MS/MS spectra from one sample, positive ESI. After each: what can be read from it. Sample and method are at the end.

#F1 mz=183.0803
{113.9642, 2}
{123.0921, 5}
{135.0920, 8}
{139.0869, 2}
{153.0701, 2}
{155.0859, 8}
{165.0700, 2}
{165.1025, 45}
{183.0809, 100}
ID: The ion is C13H11O+. Possibly formed in the source. It comes off at 11.2 min.

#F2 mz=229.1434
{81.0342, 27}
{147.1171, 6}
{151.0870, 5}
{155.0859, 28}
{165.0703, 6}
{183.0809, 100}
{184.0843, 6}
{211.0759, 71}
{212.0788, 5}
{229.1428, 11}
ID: Best ion formula, uncertain: C12H21O4+. Another ion of the same compound would help confirm this. Some main peaks are unassigned, so the spectrum may be mixed. It comes off at 11.2 min.

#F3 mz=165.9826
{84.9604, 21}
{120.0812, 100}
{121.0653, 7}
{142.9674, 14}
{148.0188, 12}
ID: No confident match or formula. It comes off at 11.2 min.

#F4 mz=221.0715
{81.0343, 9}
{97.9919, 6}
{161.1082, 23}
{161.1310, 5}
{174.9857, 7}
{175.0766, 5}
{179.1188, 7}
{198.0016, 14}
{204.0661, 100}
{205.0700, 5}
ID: By mass alone: 81.0343 C5H5O+. It comes off at 11.2 min.

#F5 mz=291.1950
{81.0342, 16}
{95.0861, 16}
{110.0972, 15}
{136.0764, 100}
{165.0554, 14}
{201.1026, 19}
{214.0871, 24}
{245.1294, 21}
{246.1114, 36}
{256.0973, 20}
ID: Likely formula C18H26O3 ([M+H]+, ion C18H27O3+). Some main peaks are unassigned, so the spectrum may be mixed. It comes off at 11.2 min.

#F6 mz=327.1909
{70.0658, 13} = C4H8N+
{81.0342, 12} = C5H5O+
{168.1024, 97} = C9H14NO2+
{178.0871, 24} = C10H12NO2+
{196.0976, 30} = C10H14NO3+
{210.0924, 21} = C14H12NO+
{211.0754, 13}
{281.1296, 100}
{283.1186, 27}
{309.1235, 22}
ID: Likely formula C16H26N2O5 ([M+H]+, ion C16H27N2O5+). It comes off at 11.3 min.

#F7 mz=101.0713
{56.9657, 11}
{59.0612, 17} = C2H7N2+ (C2H2O lost)
{60.0452, 100} = C2H6NO+ (C2H3N lost)
{61.0293, 7}
{70.0135, 6}
{79.0187, 6}
ID: Best ion formula, uncertain: C4H9N2O+. It comes off at 11.3 min.

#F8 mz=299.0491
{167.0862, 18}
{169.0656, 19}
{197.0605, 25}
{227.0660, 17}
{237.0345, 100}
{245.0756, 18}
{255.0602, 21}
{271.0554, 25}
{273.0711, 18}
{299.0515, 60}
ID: Mass differences fit CO to 271.0554, CO2 to 255.0602. Candidate ion formulas, none certain: C15H11N2O3S+ (60% of fragment height). It comes off at 11.3 min.

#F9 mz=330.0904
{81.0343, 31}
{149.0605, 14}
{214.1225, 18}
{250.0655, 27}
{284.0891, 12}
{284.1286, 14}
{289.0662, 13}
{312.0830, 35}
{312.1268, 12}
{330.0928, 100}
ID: Likely calcium adduct ion: CaC12H22N2O4S+. It comes off at 11.3 min.

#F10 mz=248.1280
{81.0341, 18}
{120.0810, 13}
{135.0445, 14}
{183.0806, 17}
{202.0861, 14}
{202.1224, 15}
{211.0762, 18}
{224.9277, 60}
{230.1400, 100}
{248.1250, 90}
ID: Mass differences fit C2H6O to 202.0861. By mass alone: 120.0810 C8H10N+, 81.0341 C5H5O+. It comes off at 11.3 min.

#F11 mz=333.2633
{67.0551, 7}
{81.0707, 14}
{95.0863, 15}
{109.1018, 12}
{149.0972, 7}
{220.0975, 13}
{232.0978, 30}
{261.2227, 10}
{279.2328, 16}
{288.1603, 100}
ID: Best ion formula, uncertain: C18H37O5+. Another ion of the same compound would help confirm this. Some main peaks are unassigned, so the spectrum may be mixed. It comes off at 11.3 min.

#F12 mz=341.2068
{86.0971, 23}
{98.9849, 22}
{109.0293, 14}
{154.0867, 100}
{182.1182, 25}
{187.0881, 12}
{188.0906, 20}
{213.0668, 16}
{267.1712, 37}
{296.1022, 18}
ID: By mass alone: 154.0867 C8H12NO2+, 109.0293 C6H5O2+, 86.0971 C5H12N+. Candidate ion formulas, none certain: C17H29N2O5+ (56% of fragment height). It comes off at 11.3 min.

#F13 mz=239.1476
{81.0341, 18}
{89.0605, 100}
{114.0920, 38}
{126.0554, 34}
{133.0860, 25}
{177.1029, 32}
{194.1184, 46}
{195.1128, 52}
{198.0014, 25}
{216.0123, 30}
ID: By mass alone: 133.0860 C6H13O3+, 114.0920 C6H12NO+, 81.0341 C5H5O+. It comes off at 11.3 min.

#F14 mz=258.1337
{86.0971, 100} = C5H12N+
{99.0447, 71} = C5H7O2+
{143.0584, 53}
{160.1338, 23} = C8H18NO2+ (C4H2O3 lost)
{164.1079, 58} = C10H14NO+ (C2H6O4 lost)
{211.0754, 24}
{212.1079, 21}
{212.1292, 35} = C11H18NO3+ (CH2O2 lost)
{216.1020, 26}
{230.1172, 22}
ID: Best ion formula, uncertain: C12H20NO5+. It comes off at 11.3 min.

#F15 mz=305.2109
{81.0707, 17} = C6H9+
{95.0862, 17} = C7H11+
{111.0809, 18} = C7H11O+
{121.1017, 19} = C9H13+
{149.0965, 18} = C10H13O+
{163.1125, 16} = C11H15O+
{259.1522, 96}
{269.1903, 18} = C19H25O+ (2 H2O lost)
{287.2024, 38} = C19H27O2+ (H2O lost)
{305.2142, 100} = precursor
ID: Likely formula C19H28O3 ([M+H]+, ion C19H29O3+). It comes off at 11.3 min.

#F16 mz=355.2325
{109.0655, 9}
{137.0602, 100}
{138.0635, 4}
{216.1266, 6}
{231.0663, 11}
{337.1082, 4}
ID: Candidate ion formulas, none certain: C16H35O8+ (38% of fragment height). The first would be C16H34O8 as [M+H]+. Assuming C16H35O8+: main product ions: 137.0602 C8H9O2+, 109.0655 C7H9O+. It comes off at 11.3 min.

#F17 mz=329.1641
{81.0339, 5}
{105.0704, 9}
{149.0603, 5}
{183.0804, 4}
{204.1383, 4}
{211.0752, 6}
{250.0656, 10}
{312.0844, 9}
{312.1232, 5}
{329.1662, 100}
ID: By mass alone: 105.0704 C8H9+, 81.0339 C5H5O+. It comes off at 11.3 min.

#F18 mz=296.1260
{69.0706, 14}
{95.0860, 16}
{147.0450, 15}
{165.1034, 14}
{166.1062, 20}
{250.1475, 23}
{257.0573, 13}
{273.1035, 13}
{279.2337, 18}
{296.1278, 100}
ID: The ion is C16H19NNaO3+. Another ion of the same compound would help confirm this. It comes off at 11.3 min.

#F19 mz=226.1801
{81.0706, 32} = C6H9+
{83.0863, 31} = C6H11+
{84.9604, 27}
{86.0972, 29} = C5H12N+
{143.9973, 55}
{162.0080, 31}
{163.1487, 59} = C12H19+ (CH5NO2 lost)
{180.1387, 34} = C11H18NO+ (C2H6O lost)
{180.1753, 94} = C12H22N+ (CH2O2 lost)
{226.1808, 100} = precursor
ID: Best ion formula, uncertain: C13H24NO2+. A better scan would help confirm this. It comes off at 11.3 min.

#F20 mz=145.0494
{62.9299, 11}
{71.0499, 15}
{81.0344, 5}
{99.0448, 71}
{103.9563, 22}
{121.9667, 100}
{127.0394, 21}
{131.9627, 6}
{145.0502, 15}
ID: The ion is C6H9O4+. Some main peaks are unassigned, so the spectrum may be mixed. It comes off at 11.3 min.

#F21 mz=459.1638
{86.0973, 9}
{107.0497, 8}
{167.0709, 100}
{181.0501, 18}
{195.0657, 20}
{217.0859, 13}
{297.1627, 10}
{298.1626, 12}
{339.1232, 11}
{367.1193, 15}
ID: By mass alone: 107.0497 C7H7O+, 86.0973 C5H12N+. It comes off at 11.3 min.

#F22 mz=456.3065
{86.0972, 100} = C5H12N+
{156.0322, 4}
{161.1336, 6} = C12H17+
{184.1336, 22} = C10H18NO2+
{212.1299, 18} = C11H18NO3+
{235.9887, 4}
{245.1879, 11} = C12H25N2O3+
{309.1784, 7}
{310.1158, 4}
{369.9453, 4}
ID: Likely formula C23H41N3O6 ([M+H]+, ion C23H42N3O6+). Another ion of the same compound would help confirm this. It comes off at 11.3 min.

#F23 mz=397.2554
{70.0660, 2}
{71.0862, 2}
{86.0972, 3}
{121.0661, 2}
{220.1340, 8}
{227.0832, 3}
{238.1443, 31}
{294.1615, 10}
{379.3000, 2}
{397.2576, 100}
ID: By mass alone: 86.0972 C5H12N+, 71.0862 C5H11+, 70.0660 C4H8N+. It comes off at 11.3 min.

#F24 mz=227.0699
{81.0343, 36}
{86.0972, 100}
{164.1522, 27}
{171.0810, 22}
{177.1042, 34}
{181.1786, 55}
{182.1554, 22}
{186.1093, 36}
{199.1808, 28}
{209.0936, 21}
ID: By mass alone: 86.0972 C5H12N+, 81.0343 C5H5O+. It comes off at 11.3 min.

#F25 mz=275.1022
{86.0608, 48} = C4H8NO+
{133.1013, 28} = C10H13+
{144.0898, 30}
{147.1173, 26} = C11H15+
{172.0836, 28}
{190.0869, 62} = C11H12NO2+ (C3H3NO2 lost)
{218.0823, 50} = C12H12NO3+ (C2H3NO lost)
{229.1413, 27}
{257.1374, 100}
{275.1032, 85} = precursor
ID: Best ion formula, uncertain: C14H15N2O4+. The call may need more than this one scan. It comes off at 11.3 min.

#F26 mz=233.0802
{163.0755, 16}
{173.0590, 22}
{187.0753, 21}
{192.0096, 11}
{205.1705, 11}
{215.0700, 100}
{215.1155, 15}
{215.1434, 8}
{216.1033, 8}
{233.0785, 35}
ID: Best ion formula, uncertain: C13H13O4+. It comes off at 11.3 min.

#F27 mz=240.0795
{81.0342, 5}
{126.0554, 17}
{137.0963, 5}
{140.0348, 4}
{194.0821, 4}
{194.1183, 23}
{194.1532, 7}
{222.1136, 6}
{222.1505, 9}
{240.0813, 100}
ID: By mass alone: 137.0963 C9H13O+, 126.0554 C6H8NO2+, 81.0342 C5H5O+. It comes off at 11.3 min.

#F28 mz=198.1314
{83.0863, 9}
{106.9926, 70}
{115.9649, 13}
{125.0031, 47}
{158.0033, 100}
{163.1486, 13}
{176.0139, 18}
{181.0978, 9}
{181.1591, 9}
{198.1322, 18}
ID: By mass alone: 83.0863 C6H11+. It comes off at 11.3 min.

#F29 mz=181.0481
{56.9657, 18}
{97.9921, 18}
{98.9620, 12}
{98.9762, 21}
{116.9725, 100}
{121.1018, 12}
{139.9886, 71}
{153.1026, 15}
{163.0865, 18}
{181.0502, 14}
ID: Not annotated. It comes off at 11.3 min.

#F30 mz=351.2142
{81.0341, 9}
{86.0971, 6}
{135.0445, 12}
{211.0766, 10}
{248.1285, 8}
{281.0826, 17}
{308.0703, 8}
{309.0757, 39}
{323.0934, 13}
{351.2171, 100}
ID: By mass alone: 86.0971 C5H12N+, 81.0341 C5H5O+. It comes off at 11.4 min.

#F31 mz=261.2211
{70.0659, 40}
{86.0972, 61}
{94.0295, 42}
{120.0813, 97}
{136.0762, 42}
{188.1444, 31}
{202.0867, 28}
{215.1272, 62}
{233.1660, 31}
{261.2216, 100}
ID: Not annotated. It comes off at 11.4 min.

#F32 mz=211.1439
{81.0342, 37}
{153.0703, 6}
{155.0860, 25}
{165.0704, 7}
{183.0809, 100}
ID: Likely formula C11H18N2O2 ([M+H]+, ion C11H19N2O2+). Some main peaks are unassigned, so the spectrum may be mixed. It comes off at 11.4 min.

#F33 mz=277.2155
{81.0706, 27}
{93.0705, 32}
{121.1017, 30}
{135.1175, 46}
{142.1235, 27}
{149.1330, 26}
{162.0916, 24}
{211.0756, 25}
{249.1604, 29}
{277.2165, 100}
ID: By mass alone: 149.1330 C11H17+, 135.1175 C10H15+, 121.1017 C9H13+, 93.0705 C7H9+, 81.0706 C6H9+. It comes off at 11.4 min.

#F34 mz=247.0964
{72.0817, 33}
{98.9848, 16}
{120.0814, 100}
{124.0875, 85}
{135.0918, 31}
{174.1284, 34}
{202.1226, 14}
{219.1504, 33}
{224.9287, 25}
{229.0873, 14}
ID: Mass differences fit H2O to 229.0873. By mass alone: 135.0918 C8H11N2+, 124.0875 C6H10N3+. It comes off at 11.4 min.

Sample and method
Source given for the study: cereal vinegar sediment (food)
Mass spectrometer: Q Exactive HF-X
Study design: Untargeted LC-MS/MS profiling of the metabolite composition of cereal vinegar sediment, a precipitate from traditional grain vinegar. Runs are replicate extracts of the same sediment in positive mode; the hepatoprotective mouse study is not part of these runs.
Extract: 80% methanol
Method: positive mode, HSS T3, Q Exactive HF-X
Material: cereal vinegar sediment
Title: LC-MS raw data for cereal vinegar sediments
Tags: cereal vinegar sediment, LC-MS
Accession: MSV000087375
